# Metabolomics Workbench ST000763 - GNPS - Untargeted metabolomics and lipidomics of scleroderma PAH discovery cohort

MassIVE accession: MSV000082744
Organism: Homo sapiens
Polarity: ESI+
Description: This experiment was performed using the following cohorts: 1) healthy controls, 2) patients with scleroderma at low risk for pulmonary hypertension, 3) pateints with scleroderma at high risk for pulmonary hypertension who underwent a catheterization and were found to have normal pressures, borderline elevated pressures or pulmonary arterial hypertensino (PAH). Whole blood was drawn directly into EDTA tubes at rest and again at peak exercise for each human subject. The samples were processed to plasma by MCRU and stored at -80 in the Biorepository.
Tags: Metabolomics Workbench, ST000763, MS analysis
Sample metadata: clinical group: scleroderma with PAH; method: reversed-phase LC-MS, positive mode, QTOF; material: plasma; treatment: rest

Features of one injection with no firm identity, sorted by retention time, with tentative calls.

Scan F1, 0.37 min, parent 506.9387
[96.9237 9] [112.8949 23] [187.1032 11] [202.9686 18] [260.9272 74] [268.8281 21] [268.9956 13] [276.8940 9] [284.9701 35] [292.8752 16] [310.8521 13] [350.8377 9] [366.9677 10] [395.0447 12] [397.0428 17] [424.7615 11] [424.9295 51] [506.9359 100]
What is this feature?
Reads as inorganic or metal-containing ion. (p = 0.80)

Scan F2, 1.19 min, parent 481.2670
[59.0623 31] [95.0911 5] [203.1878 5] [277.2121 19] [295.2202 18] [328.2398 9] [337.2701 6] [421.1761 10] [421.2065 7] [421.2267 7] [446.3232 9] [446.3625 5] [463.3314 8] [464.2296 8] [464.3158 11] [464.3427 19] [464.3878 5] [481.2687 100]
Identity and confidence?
Unknown.

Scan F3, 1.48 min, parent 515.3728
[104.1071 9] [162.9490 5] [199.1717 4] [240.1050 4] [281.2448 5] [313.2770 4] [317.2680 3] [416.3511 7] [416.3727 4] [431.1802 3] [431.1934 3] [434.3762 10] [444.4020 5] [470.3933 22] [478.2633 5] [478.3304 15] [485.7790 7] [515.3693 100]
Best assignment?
Fragments with one fitting formula: 104.1071 C5H14NO+. Often a marker: 104.1071 (choline); isomers are possible.
